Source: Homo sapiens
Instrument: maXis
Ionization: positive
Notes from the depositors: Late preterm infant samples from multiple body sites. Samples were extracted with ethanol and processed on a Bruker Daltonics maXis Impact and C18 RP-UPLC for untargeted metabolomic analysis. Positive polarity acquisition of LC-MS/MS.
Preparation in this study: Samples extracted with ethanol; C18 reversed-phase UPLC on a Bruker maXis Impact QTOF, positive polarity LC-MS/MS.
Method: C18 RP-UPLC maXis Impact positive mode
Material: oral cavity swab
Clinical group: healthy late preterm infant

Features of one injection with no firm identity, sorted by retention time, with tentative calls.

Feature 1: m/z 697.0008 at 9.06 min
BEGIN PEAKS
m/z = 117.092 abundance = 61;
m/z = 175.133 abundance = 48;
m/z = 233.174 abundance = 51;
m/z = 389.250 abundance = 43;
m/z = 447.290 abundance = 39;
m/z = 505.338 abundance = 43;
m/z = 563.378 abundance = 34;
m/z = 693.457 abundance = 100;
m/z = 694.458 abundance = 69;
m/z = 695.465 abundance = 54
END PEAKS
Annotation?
No confident match or formula.

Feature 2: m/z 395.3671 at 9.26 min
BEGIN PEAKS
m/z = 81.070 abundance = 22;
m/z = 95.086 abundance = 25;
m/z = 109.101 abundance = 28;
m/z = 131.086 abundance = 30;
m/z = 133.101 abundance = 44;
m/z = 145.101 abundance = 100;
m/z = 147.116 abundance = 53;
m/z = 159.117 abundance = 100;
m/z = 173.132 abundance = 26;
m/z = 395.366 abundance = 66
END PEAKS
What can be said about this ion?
Best ion formula, uncertain: C29H47+. Confidence 0.88.
Ranked candidates: Ikshusterol, CCC(CCC(C)C1CCC2C3C(O)C=C4CC(O)CCC4(C)C3CCC12C)C(C)C as [M+H-2H2O]+, p=0.19 | Stigmast-4-ene-3,6-diol, CCC(CCC(C)C1CCC2C3CC(O)C4=CC(O)CCC4(C)C3CCC12C)C(C)C as [M+H-2H2O]+, p=0.04 | CCC(CCC(C)C1CCC2C3C=CC4=CC=CCC4(C)C3CCC12C)C(C)C as [M+H]+, p=0.04 | other, p=0.73
Peaks: m/z 395.366 C29H47+ (precursor) | m/z 173.132 C13H17+ | m/z 159.117 C12H15+ | m/z 147.116 C11H15+ | m/z 145.101 C11H13+ | m/z 133.101 C10H13+ | m/z 131.086 C10H11+ | m/z 109.101 C8H13+ | m/z 95.086 C7H11+ | m/z 81.070 C6H9+

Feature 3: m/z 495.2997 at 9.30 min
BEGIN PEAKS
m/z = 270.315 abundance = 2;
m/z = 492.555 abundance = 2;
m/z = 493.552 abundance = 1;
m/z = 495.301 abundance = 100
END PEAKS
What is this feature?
The ion is C29H45NaO3P+. Another ion of the same compound would help confirm this.

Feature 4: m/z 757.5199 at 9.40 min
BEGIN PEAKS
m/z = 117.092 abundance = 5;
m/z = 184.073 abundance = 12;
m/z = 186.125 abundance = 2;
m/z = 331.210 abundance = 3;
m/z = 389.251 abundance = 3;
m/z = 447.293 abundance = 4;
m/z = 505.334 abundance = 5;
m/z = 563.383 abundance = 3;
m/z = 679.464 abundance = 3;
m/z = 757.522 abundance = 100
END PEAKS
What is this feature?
Best ion formula, uncertain: C42H75N2NaO6P+. Another ion of the same compound would help confirm this. Confidence 0.79.
Peaks: m/z 757.522 C42H75N2NaO6P+ (precursor) | m/z 389.251 C27H33O2+ | m/z 186.125 C11H17NNa+ | m/z 117.092 C6H13O2+

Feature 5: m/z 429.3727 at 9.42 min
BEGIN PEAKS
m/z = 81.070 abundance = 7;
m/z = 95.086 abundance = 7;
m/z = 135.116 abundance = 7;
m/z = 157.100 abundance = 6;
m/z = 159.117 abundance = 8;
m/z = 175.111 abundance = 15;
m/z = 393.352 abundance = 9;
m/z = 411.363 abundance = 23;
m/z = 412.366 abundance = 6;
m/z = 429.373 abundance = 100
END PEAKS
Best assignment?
Tentatively CCC(CCC(C)C1CCC2C3C(=O)C=C4CC(O)CCC4(C)C3CCC12C)C(C)C or a related isomer (C29H48O2, [M+H]+). Class: Steroids and steroid derivatives. Confidence 0.51.
Ranked candidates for C29H48O2 [M+H]+: CCC(CCC(C)C1CCC2C3C(=O)C=C4CC(O)CCC4(C)C3CCC12C)C(C)C, p=0.24 | 6alpha-hydroxystigmast-4-en-3-one, CCC(CCC(C)C1CCC2C3CC(O)C4=CC(=O)CCC4(C)C3CCC12C)C(C)C, p=0.10 | CCC(CCC(C)C1CCC2C3C(C=O)=C4CC(O)CCC4(C)C3CCC12C)C(C)C, p=0.05 | other, p=0.61
Peaks: m/z 429.373 C29H49O2+ (precursor) | m/z 411.363 C29H47O+ (loss of H2O) | m/z 393.352 C29H45+ (loss of 2 H2O) | m/z 175.111 C12H15O+ | m/z 159.117 C12H15+ | m/z 135.116 C10H15+ | m/z 95.086 C7H11+ | m/z 81.070 C6H9+

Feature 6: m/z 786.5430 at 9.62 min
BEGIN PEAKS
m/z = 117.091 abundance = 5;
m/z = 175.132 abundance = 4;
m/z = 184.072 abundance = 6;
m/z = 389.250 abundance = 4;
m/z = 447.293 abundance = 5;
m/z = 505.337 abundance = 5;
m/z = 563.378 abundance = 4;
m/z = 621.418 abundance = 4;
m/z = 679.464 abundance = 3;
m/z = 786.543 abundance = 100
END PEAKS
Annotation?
Best ion formula, uncertain: C44H78NNaO7P+. Another ion of the same compound would help confirm this. Confidence 0.81.
Peaks: m/z 786.543 C44H78NNaO7P+ (precursor) | m/z 679.464 C37H69NaO7P+ | m/z 175.132 C9H19O3+ | m/z 117.091 C6H13O2+

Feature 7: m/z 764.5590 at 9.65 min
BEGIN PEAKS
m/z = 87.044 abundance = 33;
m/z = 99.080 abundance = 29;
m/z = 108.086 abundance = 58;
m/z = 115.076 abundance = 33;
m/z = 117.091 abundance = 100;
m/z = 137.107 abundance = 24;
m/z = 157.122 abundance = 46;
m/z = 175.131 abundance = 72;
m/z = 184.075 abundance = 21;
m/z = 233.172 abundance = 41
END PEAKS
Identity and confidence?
Likely the lipid PC O-36:6 (C44H78NO7P, [M+H]+). A better scan would help confirm this. Confidence 0.73.
Peaks: m/z 157.122 C9H17O2+ | m/z 117.091 C6H13O2+ | m/z 115.076 C6H11O2+ | m/z 99.080 C6H11O+ | m/z 87.044 C4H7O2+

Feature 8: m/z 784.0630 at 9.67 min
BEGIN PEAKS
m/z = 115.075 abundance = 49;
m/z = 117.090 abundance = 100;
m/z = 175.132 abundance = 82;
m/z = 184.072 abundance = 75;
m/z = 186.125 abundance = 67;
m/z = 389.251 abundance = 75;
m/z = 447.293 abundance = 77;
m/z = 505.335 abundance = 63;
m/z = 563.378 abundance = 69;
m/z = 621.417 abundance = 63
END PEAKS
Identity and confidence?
Unknown.

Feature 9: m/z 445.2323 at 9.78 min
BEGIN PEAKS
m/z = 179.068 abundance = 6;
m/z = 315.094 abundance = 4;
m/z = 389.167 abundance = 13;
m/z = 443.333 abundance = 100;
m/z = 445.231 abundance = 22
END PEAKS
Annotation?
The ion is C20H39NaO7P+. Another ion of the same compound would help confirm this. Some main peaks are unassigned, so the spectrum may be mixed.

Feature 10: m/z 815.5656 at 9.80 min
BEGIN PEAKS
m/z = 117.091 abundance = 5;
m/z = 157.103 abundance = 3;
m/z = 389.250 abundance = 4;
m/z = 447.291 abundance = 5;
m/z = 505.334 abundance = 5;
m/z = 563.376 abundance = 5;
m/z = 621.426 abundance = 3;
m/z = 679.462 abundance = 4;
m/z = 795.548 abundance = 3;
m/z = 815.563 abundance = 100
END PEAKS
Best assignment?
Best ion formula, uncertain: C46H81NaO8P+. Another ion of the same compound would help confirm this. Confidence 0.60.
Peaks: m/z 815.563 C46H81NaO8P+ (precursor) | m/z 157.103 C12H13+ | m/z 117.091 C6H13O2+

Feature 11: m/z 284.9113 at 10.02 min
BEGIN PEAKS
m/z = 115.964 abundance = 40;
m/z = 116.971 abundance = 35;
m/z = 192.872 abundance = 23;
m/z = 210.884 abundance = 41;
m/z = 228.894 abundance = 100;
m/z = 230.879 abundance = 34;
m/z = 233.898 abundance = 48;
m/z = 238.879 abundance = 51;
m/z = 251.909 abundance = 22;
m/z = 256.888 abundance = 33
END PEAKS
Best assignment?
Likely inorganic or metal-containing ion. Confidence 0.80.

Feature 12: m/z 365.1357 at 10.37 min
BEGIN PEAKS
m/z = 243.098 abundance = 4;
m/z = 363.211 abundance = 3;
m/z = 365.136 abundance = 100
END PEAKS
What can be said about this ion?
Best ion formula, uncertain: C20H22NaO5+. A better scan would help confirm this. Confidence 0.86.
Peaks: m/z 365.136 C20H22NaO5+ (precursor) | m/z 243.098 C13H16NaO3+

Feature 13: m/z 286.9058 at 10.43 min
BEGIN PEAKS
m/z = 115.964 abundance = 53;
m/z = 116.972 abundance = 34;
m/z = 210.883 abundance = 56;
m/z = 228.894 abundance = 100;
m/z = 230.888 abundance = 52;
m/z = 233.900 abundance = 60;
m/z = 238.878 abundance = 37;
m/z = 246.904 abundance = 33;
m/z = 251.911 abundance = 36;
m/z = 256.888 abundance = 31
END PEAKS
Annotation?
Likely inorganic or metal-containing ion. Confidence 0.80.

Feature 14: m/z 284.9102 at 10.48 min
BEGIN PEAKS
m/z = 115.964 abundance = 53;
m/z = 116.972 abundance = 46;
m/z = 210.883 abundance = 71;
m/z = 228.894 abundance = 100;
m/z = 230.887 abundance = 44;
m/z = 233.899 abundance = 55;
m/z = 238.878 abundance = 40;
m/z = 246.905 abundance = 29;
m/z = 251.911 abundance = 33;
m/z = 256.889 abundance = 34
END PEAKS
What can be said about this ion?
Likely inorganic or metal-containing ion. Confidence 0.80.

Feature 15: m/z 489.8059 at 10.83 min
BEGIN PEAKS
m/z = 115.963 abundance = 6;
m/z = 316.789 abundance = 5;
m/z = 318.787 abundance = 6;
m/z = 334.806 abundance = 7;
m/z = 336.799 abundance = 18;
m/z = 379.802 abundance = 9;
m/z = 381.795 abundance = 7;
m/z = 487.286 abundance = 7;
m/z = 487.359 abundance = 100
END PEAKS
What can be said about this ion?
Likely inorganic or metal-containing ion. Confidence 0.80.
